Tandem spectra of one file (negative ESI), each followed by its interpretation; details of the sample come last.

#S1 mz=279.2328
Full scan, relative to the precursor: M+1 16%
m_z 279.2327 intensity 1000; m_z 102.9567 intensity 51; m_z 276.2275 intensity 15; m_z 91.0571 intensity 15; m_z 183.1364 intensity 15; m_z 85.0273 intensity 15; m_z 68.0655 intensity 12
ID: Best ion formula, uncertain: C18H31O2-. Retention time: 8.0 min. Collision energy 40.

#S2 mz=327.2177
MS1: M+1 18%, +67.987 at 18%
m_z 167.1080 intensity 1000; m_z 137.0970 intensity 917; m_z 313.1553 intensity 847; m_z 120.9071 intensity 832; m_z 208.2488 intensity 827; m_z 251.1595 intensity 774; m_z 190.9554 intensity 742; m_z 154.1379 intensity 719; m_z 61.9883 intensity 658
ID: Best ion formula, uncertain: C18H31O5-. Some main peaks are unassigned, so the spectrum may be mixed. Retention time: 8.2 min. Collision energy 40.

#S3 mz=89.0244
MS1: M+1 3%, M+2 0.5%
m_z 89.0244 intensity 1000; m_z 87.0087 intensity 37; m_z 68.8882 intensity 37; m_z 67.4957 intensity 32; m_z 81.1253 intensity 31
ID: Ion formula C3H5O3-; adduct and structure open. A better scan would help confirm this. Retention time: 7.8 min. Collision energy 40.

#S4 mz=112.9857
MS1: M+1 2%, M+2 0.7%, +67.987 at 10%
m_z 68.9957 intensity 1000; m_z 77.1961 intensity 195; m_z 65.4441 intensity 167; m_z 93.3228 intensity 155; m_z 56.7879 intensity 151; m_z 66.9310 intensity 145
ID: [M-H]- of C2HF3O2; a weak lead is Trifluoroacetic acid, O=C(O)C(F)(F)F or something close to it. Likely class: Carboxylic acids and derivatives. Estimated probability 0.51. Retention time: 7.9 min. Collision energy 40.
Candidates for C2HF3O2 [M-H]-, with the chance of each: Trifluoroacetic acid, O=C(O)C(F)(F)F: 48%; none of these: 52%
Assigned peaks: 68.9957 CF3- (loss of CO2)

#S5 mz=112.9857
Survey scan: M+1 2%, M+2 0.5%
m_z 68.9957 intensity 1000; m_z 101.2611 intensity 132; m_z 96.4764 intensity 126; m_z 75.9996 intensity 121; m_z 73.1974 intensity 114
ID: [M-H]- of C2HF3O2, probably Trifluoroacetic acid, O=C(O)C(F)(F)F. Likely class: Carboxylic acids and derivatives. A better scan would help confirm this. Estimated probability 0.77. Retention time: 8.0 min. Collision energy 40.
Candidates for C2HF3O2 [M-H]-, with the chance of each: Trifluoroacetic acid, O=C(O)C(F)(F)F: 77%; none of these: 23%
Assigned peaks: 68.9957 CF3- (loss of CO2)

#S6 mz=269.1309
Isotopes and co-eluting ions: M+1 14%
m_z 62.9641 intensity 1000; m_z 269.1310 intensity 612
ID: Ion C14H22O3P-, likely [M-H]- of C14H23O3P; structure open. Likely class: Benzene and substituted derivatives. Estimated probability 0.76. Retention time: 8.1 min. Collision energy 40.

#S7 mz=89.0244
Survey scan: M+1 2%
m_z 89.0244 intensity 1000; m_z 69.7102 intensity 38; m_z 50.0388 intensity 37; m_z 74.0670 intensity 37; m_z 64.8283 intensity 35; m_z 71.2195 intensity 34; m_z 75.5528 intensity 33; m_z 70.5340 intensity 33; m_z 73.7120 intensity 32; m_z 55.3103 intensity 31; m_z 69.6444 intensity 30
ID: Ion formula C3H5O3-; adduct and structure open. A better scan would help confirm this. Retention time: 8.2 min. Collision energy 40.

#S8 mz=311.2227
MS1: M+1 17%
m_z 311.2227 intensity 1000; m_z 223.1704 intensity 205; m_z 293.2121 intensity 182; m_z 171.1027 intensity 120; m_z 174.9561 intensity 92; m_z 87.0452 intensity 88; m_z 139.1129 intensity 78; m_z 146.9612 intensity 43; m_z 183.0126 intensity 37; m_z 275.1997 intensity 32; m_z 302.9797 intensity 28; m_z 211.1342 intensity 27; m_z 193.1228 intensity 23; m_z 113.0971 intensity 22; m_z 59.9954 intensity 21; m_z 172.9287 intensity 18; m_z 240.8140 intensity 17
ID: Ion C18H31O4-, likely [M-H]- of C18H32O4; structure open. Likely class: Fatty Acyls. Estimated probability 0.93. Retention time: 8.1 min. Collision energy 40.
Assigned peaks: 311.2227 precursor; 293.2121 C18H29O3- (loss of H2O); 223.1704 C14H23O2- (loss of C4H8O2); 211.1342 C12H19O3-; 193.1228 C12H17O2-; 171.1027 C9H15O3-; 139.1129 C9H15O-; 113.0971 C7H13O-; 87.0452 C4H7O2-

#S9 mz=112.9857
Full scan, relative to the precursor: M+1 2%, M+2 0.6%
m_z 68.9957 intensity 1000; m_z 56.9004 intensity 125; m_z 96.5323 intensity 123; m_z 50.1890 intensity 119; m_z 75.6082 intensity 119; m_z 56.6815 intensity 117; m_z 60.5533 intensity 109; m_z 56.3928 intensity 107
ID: [M-H]- of C2HF3O2, probably Trifluoroacetic acid, O=C(O)C(F)(F)F. Likely class: Carboxylic acids and derivatives. A better scan would help confirm this. Estimated probability 0.77. Retention time: 7.9 min. Collision energy 40.
Candidates for C2HF3O2 [M-H]-, with the chance of each: Trifluoroacetic acid, O=C(O)C(F)(F)F: 77%; none of these: 23%
Assigned peaks: 68.9957 CF3- (loss of CO2)

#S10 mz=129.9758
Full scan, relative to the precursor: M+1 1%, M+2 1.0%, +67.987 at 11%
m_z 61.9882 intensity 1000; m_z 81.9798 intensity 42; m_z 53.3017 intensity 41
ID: Likely inorganic or metal-containing ion. A better scan would help confirm this. Estimated probability 0.78. Retention time: 7.8 min. Collision energy 40.

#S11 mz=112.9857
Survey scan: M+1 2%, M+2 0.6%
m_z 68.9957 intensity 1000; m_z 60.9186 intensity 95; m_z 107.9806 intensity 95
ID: Tentatively Trifluoroacetic acid, O=C(O)C(F)(F)F (C2HF3O2, [M-H]-). Likely class: Carboxylic acids and derivatives. Estimated probability 0.60. Retention time: 8.2 min. Collision energy 40.
Candidates for C2HF3O2 [M-H]-, with the chance of each: Trifluoroacetic acid, O=C(O)C(F)(F)F: 60%; 2,2-difluoro-2-hydroxyacetyl fluoride, O=C(F)C(O)(F)F: 11%; difluoromethyl carbonofluoridate, O=C(F)OC(F)F: 5%; none of these: 24%
Assigned peaks: 68.9957 CF3- (loss of CO2)

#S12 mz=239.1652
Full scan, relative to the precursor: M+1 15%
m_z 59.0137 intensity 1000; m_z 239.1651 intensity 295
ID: A weak lead: FA 14:2;O, C14H24O3, [M-H]-. Estimated probability 0.64. Retention time: 8.2 min. Collision energy 40.
Assigned peaks: 239.1651 precursor; 59.0137 C2H3O2-

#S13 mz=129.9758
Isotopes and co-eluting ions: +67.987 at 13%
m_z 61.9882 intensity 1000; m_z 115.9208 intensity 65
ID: Likely inorganic or metal-containing ion. A better scan would help confirm this. Estimated probability 0.78. Retention time: 8.1 min. Collision energy 40.

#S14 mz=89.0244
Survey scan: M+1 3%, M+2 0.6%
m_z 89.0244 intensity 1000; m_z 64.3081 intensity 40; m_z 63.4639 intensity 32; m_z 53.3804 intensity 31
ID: Ion formula C3H5O3-; adduct and structure open. A better scan would help confirm this. Retention time: 8.1 min. Collision energy 40.

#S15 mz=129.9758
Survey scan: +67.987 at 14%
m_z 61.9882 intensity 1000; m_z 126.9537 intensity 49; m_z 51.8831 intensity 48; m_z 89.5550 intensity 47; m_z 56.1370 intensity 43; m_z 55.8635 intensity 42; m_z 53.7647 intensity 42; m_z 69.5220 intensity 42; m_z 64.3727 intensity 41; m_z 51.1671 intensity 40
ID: Likely inorganic or metal-containing ion. A better scan would help confirm this. Estimated probability 0.78. Retention time: 8.2 min. Collision energy 40.

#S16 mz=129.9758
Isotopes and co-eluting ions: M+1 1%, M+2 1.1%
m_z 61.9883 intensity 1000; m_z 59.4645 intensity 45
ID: Likely inorganic or metal-containing ion. A better scan would help confirm this. Estimated probability 0.78. Retention time: 7.8 min. Collision energy 40.

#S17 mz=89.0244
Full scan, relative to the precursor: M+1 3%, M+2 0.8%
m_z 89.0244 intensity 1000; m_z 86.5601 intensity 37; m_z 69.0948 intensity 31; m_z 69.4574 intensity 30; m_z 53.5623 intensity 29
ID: Ion formula C3H5O3-; adduct and structure open. A better scan would help confirm this. Retention time: 8.3 min. Collision energy 40.

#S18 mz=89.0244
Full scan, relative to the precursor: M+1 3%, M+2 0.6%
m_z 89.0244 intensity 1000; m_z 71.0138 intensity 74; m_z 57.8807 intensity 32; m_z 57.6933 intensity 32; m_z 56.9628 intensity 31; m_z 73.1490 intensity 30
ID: Ion formula C3H5O3-; adduct and structure open. Possibly formed in the source. Retention time: 8.1 min. Collision energy 40.

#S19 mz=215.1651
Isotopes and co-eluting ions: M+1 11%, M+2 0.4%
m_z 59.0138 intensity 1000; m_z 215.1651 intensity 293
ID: Likely 3-hydroxylauric acid, CCCCCCCCCC(O)CC(=O)O or a close isomer (C12H24O3, [M-H]-). Estimated probability 0.76. Retention time: 8.1 min. Collision energy 40.
Candidates for C12H24O3 [M-H]-, with the chance of each: 3-hydroxylauric acid, CCCCCCCCCC(O)CC(=O)O: 76%; none of these: 24%
Assigned peaks: 215.1651 precursor; 59.0138 C2H3O2-

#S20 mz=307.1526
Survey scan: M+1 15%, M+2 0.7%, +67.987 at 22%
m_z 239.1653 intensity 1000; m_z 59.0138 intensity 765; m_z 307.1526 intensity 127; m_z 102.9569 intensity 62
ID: A weak lead: FA 14:2;O, C14H24O3, [M-H+HCOONa]-. This ion alone may not settle the call. Estimated probability 0.58. Retention time: 8.2 min. Collision energy 40.
Assigned peaks: 307.1526 precursor; 239.1653 C14H23O3- (loss of CHNaO2); 59.0138 C2H3O2-

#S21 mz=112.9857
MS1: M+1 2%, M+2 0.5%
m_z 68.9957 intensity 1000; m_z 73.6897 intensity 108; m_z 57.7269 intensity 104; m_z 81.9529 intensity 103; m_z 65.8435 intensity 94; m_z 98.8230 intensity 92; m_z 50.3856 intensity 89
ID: [M-H]- of C2HF3O2; a weak lead is Trifluoroacetic acid, O=C(O)C(F)(F)F or something close to it. Estimated probability 0.52. Retention time: 8.2 min. Collision energy 40.
Candidates for C2HF3O2 [M-H]-, with the chance of each: Trifluoroacetic acid, O=C(O)C(F)(F)F: 49%; none of these: 51%
Assigned peaks: 68.9957 CF3- (loss of CO2)

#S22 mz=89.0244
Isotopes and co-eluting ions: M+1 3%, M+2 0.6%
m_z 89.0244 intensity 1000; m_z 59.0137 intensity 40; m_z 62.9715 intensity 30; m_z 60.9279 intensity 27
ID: Ion C3H5O3-, likely [M-H]- of C3H6O3; structure open. Retention time: 7.9 min. Collision energy 40.

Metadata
Organism: Mus musculus
MS platform: Thermo Q Exactive HF hybrid Orbitrap
Study design: Metabolomics of mouse brown adipose tissue after two days of cold exposure compared with room-temperature controls. The design asks how acute cold changes the brown fat metabolome in wild-type mice.
Sample metadata: method: negative mode, BEH C18; genotype: wild type; treatment: cold exposure 4 C; time: 2 days; material: brown adipose tissue
Data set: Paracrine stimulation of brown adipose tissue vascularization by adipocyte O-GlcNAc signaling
